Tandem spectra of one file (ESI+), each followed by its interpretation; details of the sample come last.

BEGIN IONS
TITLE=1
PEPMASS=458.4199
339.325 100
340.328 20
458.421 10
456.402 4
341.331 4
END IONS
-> Candidate ion formulas, none certain: C27H56NO4+ (70% of fragment height). tR 9.4 min.

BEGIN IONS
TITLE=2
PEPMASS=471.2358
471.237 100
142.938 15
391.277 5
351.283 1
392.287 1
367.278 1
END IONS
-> Candidate ion formulas, none certain: C21H44O5PS2+ (89% of fragment height). tR 9.8 min.

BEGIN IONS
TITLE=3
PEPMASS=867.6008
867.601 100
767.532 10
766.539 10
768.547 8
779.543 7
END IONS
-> [M+Na]+ of C43H88O15; a weak lead is CCCCCCCCCCCCCCCOCCOCCOCCOCCOCCOCCOCCOCCOCCOCCOCCOCCOCCOCCO or something close to it. A better scan would help confirm this. (p = 0.52). tR 10.1 min.
Ranked candidates for C43H88O15 [M+Na]+: 52% CCCCCCCCCCCCCCCOCCOCCOCCOCCOCCOCCOCCOCCOCCOCCOCCOCCOCCOCCO | 48% something else

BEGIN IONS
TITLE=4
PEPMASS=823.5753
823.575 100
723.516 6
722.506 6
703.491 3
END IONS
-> Ion formula probably C41H84NaO14+. This ion alone may not settle the call. tR 10.1 min.

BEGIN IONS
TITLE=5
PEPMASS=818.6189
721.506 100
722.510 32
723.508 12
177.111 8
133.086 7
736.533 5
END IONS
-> Ion formula probably C41H88NO14+. A better scan would help confirm this. Much of the strong signal is not assigned to this ion. tR 10.1 min.

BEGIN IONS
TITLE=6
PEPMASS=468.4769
283.263 100 C18H35O2+ loss of C12H27N
468.477 31 C30H62NO2+ precursor
284.266 21
285.269 4
END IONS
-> Ion C30H62NO2+, likely [M]+ of C30H62NO2; structure open. Likely class: Fatty Acyls. (p = 0.83). tR 10.4 min.
Ranked candidates for C30H62NO2 [M]+: 12% CCCCCCCCCCCCCCCC(=O)OCC[N+](C)(C)CCCCCCCCCC (in silico) | 11% tributyl(2-hexadecanoyloxyethyl)azanium, CCCCCCCCCCCCCCCC(=O)OCC[N+](CCCC)(CCCC)CCCC | 77% something else

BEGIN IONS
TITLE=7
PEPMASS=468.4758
283.262 100 C18H35O2+ loss of C12H27N
468.477 28 C30H62NO2+ precursor
284.265 16
311.293 16 C20H39O2+ loss of C10H23N
312.297 6
285.270 3
END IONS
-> Ion C30H62NO2+, likely [M]+ of C30H62NO2; structure open. Likely class: Fatty Acyls. (p = 0.82). tR 10.5 min.
Ranked candidates for C30H62NO2 [M]+: 12% CCCCCCCCCCCCCCCC(=O)OCC[N+](C)(C)CCCCCCCCCC (in silico) | 11% tributyl(2-hexadecanoyloxyethyl)azanium, CCCCCCCCCCCCCCCC(=O)OCC[N+](CCCC)(CCCC)CCCC | 77% something else

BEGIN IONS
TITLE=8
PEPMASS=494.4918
309.278 100 C20H37O2+ loss of C12H27N
494.492 39 C32H64NO2+ precursor
310.281 19
311.282 5
END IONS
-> Ion C32H64NO2+, likely [M]+ of C32H64NO2; structure open. Likely class: Fatty Acyls. (p = 0.84). tR 10.5 min.
Ranked candidates for C32H64NO2 [M]+: 14% CCCCCCCCC=CCCCCCCCC(=O)OCC[N+](C)(C)CCCCCCCCCC (in silico) | 86% something else

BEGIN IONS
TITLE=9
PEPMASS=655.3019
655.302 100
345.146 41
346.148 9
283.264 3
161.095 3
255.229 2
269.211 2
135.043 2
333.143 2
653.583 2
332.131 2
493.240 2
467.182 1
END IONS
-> Candidate ion formulas, none certain: C36H48O9P+ (94% of fragment height). tR 10.6 min.

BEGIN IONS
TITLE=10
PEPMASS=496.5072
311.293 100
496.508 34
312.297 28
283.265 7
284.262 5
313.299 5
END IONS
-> Candidate ion formulas, none certain: C32H66NO2+ (66% of fragment height). Top candidate: [M+H]+ of C32H65NO2. Under C32H66NO2+: main product ions: 311.293 C20H39O2+, 283.265 C18H35O2+. tR 10.9 min.

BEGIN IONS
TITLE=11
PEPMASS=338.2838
338.283 100 C24H36N+ precursor
134.096 48 C9H12N+
267.195 6
266.189 5 C19H24N+ loss of C5H12
135.099 3
106.064 3 C7H8N+
268.198 2
252.175 2
END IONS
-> Likely CC(C)(C)CC(C)(C)c1ccc(Nc2ccc(C(C)(C)C)cc2)cc1 (C24H35N, [M+H]+). Likely class: Benzene and substituted derivatives. (p = 0.75). tR 11.2 min.
Ranked candidates for C24H35N [M+H]+: 75% CC(C)(C)CC(C)(C)c1ccc(Nc2ccc(C(C)(C)C)cc2)cc1 | 25% something else

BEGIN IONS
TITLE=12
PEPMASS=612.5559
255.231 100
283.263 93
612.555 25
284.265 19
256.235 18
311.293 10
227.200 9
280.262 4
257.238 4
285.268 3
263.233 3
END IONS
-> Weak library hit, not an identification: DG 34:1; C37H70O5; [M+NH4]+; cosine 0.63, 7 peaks. tR 11.4 min.

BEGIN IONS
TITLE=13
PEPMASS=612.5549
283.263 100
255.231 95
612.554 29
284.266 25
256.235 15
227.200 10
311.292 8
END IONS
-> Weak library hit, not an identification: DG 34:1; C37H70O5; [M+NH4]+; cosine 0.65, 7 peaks. tR 11.4 min.

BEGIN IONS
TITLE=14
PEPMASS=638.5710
255.232 100 C16H31O2+
309.277 94 C20H37O2+
283.262 66 C18H35O2+
281.247 60 C18H33O2+
638.571 39 C39H76NO5+ precursor
284.266 21
310.283 21
256.235 16
282.249 13
636.901 8
311.294 8 C20H39O2+
253.214 8 C16H29O2+
636.528 5
636.388 5
252.229 5 C16H30NO+
END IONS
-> Ion C39H76NO5+, likely [M]+ of C39H76NO5; structure open. (p = 0.76). tR 11.4 min.
Ranked candidates for C39H76NO5 [M]+: 15% CCCCCCCCC=CCCCCCCCC(=O)OCC[N+](C)(CCO)CCOC(=O)CCCCCCCCCCCCC (in silico) | 85% something else

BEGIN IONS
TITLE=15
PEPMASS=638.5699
255.230 100 C16H31O2+
309.278 95 C20H37O2+
283.262 76 C18H35O2+
281.247 66 C18H33O2+
638.570 51 C39H76NO5+ precursor
256.234 28
282.249 17
310.282 17
284.265 15
311.290 7
253.215 5 C16H29O2+
END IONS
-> Ion C39H76NO5+, likely [M]+ of C39H76NO5; structure open. (p = 0.76). tR 11.5 min.
Ranked candidates for C39H76NO5 [M]+: 15% CCCCCCCCC=CCCCCCCCC(=O)OCC[N+](C)(CCO)CCOC(=O)CCCCCCCCCCCCC (in silico) | 85% something else

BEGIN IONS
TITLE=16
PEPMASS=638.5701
309.277 100 C20H37O2+
255.231 93 C16H31O2+
283.262 70 C18H35O2+
281.246 67 C18H33O2+
638.570 58 C39H76NO5+ precursor
310.283 26
256.235 22
282.251 16
284.266 13
253.216 10 C16H29O2+
311.290 10
254.222 5
END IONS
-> Ion C39H76NO5+, likely [M]+ of C39H76NO5; structure open. (p = 0.76). tR 11.5 min.
Ranked candidates for C39H76NO5 [M]+: 15% CCCCCCCCC=CCCCCCCCC(=O)OCC[N+](C)(CCO)CCOC(=O)CCCCCCCCCCCCC (in silico) | 85% something else

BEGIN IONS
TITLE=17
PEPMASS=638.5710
255.231 100 C16H31O2+
309.277 93 C20H37O2+
281.246 85 C18H33O2+
283.263 80 C18H35O2+
638.570 62 C39H76NO5+ precursor
282.250 28
310.281 26
284.266 21
256.233 17
253.214 16 C16H29O2+
133.086 11
311.292 11 C20H39O2+
312.297 6
177.112 5
257.238 4
END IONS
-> Ion C39H76NO5+, likely [M]+ of C39H76NO5; structure open. (p = 0.76). tR 11.6 min.
Ranked candidates for C39H76NO5 [M]+: 15% CCCCCCCCC=CCCCCCCCC(=O)OCC[N+](C)(CCO)CCOC(=O)CCCCCCCCCCCCC (in silico) | 85% something else

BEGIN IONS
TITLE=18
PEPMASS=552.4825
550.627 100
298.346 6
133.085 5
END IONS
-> Ion C30H66NO7+, likely [M+NH4]+ of C30H62O7; structure open. Much of the strong signal is not assigned to this ion. tR 11.6 min.

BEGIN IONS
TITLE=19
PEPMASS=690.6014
309.278 100 C20H37O2+
307.262 63 C20H35O2+
690.600 37 C43H80NO5+ precursor
310.282 22
308.265 15
311.290 9
687.502 4
END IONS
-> Ion C43H80NO5+, likely [M]+ of C43H80NO5; structure open. (p = 0.75). tR 11.7 min.
Ranked candidates for C43H80NO5 [M]+: 34% CCCCCC=CCC=CCCCCCCCC(=O)OCC[N+](C)(CCO)CCOC(=O)CCCCCCCC=CCCCCCCCC | 66% something else

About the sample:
Study organism: Homo sapiens
Instrument: maXis
Sample: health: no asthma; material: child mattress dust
Title: Mattress Dust
